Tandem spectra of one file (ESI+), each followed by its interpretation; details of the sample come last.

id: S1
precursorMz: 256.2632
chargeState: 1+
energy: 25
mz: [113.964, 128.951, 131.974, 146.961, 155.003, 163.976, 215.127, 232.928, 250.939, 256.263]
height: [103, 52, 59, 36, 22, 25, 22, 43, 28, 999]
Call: Ion formula probably C16H34NO+. This ion alone may not settle the call. It comes off at 1305 s.

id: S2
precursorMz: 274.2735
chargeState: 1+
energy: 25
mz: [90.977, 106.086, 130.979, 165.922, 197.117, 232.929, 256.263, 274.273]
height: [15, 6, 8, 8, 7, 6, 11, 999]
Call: The ion is C16H36NO2+. It comes off at 1311 s.

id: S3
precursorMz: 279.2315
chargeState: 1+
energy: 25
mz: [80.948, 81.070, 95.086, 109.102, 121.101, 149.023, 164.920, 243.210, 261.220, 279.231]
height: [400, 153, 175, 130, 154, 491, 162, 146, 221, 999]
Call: The ion is C18H31O2+. It comes off at 1305 s.

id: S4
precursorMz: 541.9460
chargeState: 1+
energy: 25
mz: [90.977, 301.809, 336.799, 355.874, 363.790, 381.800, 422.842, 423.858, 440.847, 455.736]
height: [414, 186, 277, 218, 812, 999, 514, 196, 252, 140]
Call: Reads as inorganic or metal-containing ion. It comes off at 1310 s.

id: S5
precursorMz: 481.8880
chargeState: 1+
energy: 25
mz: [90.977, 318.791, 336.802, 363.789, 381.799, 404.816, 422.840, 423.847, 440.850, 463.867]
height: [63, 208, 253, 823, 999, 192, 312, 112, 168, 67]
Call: Reads as inorganic or metal-containing ion. It comes off at 1310 s.

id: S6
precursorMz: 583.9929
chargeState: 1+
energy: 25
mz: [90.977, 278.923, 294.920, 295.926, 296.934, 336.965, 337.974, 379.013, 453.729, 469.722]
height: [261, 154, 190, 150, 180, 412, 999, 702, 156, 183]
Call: Reads as inorganic or metal-containing ion. It comes off at 1309 s.

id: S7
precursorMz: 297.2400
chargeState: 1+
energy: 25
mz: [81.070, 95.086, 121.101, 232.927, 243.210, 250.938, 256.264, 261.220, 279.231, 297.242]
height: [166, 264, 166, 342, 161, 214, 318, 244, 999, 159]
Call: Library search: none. No formula scored well. Precursor loses H2O to 279.231, 2 H2O to 261.220, 3 H2O to 243.210. Low-mass fragments fit 95.086 C7H11+, 81.070 C6H9+. It comes off at 1307 s.

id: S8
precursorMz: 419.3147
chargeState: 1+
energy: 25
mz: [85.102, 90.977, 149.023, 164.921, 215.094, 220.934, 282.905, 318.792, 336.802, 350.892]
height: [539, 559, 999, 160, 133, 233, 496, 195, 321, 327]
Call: Likely formula C26H42O4 ([M+H]+, ion C26H43O4+). Some main peaks are unassigned, so the spectrum may be mixed. It comes off at 1307 s.

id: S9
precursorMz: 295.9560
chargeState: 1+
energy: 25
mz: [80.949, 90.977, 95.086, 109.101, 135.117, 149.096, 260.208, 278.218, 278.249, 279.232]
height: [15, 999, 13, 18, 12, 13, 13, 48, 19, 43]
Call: Reads as inorganic or metal-containing ion. It comes off at 1304 s.

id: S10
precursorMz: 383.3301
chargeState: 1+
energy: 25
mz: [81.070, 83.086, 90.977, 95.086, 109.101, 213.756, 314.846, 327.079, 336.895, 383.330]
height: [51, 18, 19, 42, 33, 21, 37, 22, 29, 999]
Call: Ion formula probably C27H43O+. This scan alone may not settle the call. It comes off at 1307 s.

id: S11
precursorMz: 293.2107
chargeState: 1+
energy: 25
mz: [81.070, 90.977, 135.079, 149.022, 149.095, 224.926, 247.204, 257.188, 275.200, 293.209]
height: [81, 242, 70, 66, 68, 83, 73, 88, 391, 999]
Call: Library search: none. No formula scored well. Precursor loses H2O to 275.200. Low-mass fragments fit 81.070 C6H9+. It comes off at 1306 s.

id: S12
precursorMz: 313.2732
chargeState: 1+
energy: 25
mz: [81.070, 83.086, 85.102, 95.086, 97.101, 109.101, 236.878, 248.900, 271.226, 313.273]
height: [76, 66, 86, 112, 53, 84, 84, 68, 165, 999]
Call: The ion is C19H37O3+. It comes off at 1306 s.
Peak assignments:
81.070 C6H9+
83.086 C6H11+
85.102 C6H13+
95.086 C7H11+
97.101 C7H13+
109.101 C8H13+
313.273 precursor

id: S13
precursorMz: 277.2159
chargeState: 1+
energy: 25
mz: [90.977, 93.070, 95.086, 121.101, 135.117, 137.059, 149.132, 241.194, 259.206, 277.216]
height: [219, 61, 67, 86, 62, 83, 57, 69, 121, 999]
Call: The ion is C18H29O2+. It comes off at 1305 s.
Peak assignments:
93.070 C7H9+ (C11H20O2 lost)
95.086 C7H11+ (C11H18O2 lost)
121.101 C9H13+ (C9H16O2 lost)
135.117 C10H15+ (C8H14O2 lost)
137.059 C8H9O2+ (C10H20 lost)
149.132 C11H17+ (C7H12O2 lost)
259.206 C18H27O+ (H2O lost)
277.216 precursor

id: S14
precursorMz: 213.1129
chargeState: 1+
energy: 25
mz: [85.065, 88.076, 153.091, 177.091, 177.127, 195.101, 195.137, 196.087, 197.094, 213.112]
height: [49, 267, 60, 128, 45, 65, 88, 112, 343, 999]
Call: Likely formula C12H12N4 ([M+H]+, ion C12H13N4+). It comes off at 1306 s.

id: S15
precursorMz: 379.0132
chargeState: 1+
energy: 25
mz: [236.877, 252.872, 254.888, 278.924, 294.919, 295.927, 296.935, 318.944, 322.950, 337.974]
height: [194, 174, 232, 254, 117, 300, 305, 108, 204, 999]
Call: Reads as inorganic or metal-containing ion. It comes off at 1309 s.

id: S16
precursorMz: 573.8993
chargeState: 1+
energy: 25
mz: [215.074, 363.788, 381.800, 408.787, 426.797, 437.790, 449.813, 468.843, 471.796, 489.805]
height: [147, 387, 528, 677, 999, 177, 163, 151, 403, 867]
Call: Reads as inorganic or metal-containing ion. It comes off at 1310 s.

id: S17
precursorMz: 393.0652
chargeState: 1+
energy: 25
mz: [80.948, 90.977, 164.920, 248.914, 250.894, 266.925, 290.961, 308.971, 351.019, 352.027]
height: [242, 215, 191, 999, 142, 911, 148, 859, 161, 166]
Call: Reads as inorganic or metal-containing ion. It comes off at 1310 s.

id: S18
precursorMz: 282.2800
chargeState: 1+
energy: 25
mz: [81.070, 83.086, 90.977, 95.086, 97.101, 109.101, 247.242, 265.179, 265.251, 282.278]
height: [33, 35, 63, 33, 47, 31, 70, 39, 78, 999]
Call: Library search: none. No formula scored well. Low-mass fragments fit 109.101 C8H13+, 97.101 C7H13+, 95.086 C7H11+, 83.086 C6H11+, 81.070 C6H9+. It comes off at 1306 s.

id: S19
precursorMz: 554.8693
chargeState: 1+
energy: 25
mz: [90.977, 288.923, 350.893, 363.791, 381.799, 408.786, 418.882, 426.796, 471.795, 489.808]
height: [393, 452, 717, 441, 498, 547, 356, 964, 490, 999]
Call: Reads as inorganic or metal-containing ion. It comes off at 1309 s.

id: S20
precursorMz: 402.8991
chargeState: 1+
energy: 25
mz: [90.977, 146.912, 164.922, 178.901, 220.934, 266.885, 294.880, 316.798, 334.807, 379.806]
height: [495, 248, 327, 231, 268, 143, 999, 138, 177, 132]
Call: Reads as inorganic or metal-containing ion. It comes off at 1308 s.

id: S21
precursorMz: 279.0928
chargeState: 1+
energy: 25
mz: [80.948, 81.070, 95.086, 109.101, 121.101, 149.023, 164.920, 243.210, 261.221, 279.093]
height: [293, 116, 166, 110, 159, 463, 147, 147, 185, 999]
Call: Ion formula probably C18H16OP+. The call may need more than this one scan. The spectrum may be mixed. It comes off at 1311 s.

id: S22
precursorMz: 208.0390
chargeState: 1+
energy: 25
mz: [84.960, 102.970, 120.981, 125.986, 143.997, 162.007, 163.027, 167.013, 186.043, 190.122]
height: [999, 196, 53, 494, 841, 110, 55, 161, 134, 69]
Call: Reads as calcium adduct ion (CaC7H10N3O2+). It comes off at 1310 s.

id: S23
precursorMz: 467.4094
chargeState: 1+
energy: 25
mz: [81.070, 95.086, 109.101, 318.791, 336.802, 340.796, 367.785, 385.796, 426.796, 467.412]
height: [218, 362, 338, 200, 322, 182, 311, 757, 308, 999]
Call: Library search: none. No formula scored well. Low-mass fragments fit 109.101 C8H13+, 95.086 C7H11+, 81.070 C6H9+. The spectrum may be mixed. It comes off at 1309 s.

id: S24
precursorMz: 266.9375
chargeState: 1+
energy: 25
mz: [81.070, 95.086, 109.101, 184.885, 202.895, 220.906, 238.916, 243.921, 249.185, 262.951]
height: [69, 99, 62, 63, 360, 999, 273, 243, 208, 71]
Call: Reads as inorganic or metal-containing ion. This scan alone may not settle the call. The spectrum may be mixed. It comes off at 1312 s.

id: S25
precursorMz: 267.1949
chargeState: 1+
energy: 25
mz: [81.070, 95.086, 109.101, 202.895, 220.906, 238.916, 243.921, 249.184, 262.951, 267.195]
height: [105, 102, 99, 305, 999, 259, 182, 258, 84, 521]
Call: Ion formula probably C16H27O3+. This scan alone may not settle the call. Some main peaks are unassigned, so the spectrum may be mixed. The spectrum may be mixed. It comes off at 1307 s.

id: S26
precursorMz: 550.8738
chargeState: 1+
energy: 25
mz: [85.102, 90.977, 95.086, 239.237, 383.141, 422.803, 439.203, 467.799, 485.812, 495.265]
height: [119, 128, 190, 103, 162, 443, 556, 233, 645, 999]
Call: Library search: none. No formula scored well. Low-mass fragments fit 95.086 C7H11+, 85.102 C6H13+. It comes off at 1309 s.

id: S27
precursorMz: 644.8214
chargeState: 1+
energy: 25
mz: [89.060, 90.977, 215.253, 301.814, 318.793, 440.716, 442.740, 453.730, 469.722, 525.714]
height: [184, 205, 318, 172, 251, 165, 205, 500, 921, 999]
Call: Reads as inorganic or metal-containing ion. It comes off at 1310 s.

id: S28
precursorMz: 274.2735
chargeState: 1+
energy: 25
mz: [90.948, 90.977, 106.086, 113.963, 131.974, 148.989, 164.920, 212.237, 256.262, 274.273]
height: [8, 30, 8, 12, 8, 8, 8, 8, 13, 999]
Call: Ion formula probably C16H36NO2+. It comes off at 1305 s.

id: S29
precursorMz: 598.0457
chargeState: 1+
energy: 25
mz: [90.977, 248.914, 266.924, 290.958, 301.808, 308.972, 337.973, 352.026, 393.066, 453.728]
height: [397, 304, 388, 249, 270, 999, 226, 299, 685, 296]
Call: Reads as inorganic or metal-containing ion. It comes off at 1308 s.

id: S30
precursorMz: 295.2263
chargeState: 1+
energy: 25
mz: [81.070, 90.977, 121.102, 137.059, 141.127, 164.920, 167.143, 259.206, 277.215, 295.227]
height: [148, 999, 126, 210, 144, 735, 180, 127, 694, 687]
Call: Likely formula C18H30O3 ([M+H]+, ion C18H31O3+). It comes off at 1312 s.

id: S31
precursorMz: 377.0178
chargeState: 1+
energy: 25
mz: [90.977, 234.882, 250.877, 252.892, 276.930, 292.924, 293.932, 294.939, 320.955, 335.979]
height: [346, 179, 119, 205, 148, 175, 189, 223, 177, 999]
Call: Reads as inorganic or metal-containing ion. It comes off at 1310 s.

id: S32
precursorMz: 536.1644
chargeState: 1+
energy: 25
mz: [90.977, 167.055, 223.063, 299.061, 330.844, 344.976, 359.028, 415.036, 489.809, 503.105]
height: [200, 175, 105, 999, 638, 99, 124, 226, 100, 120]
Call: Reads as siloxane background ion. It comes off at 1311 s.

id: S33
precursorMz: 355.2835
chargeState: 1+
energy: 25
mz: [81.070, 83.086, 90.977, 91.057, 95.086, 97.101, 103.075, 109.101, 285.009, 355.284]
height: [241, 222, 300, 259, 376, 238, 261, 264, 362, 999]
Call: Ion formula probably C21H39O4+. The call may need more than this one scan. It comes off at 1308 s.
Peak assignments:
81.070 C6H9+
83.086 C6H11+
95.086 C7H11+
97.101 C7H13+
103.075 C5H11O2+
109.101 C8H13+
355.284 precursor

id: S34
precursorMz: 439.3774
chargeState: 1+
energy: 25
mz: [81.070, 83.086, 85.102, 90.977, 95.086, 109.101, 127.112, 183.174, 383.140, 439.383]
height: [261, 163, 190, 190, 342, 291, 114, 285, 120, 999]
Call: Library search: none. No formula scored well. Low-mass fragments fit 127.112 C8H15O+, 109.101 C8H13+, 95.086 C7H11+, 85.102 C6H13+, 83.086 C6H11+, 81.070 C6H9+. It comes off at 1308 s.

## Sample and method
Organism: Homo sapiens
Mass spectrometer: ABI Sciex 6600 TripleTOF
Sample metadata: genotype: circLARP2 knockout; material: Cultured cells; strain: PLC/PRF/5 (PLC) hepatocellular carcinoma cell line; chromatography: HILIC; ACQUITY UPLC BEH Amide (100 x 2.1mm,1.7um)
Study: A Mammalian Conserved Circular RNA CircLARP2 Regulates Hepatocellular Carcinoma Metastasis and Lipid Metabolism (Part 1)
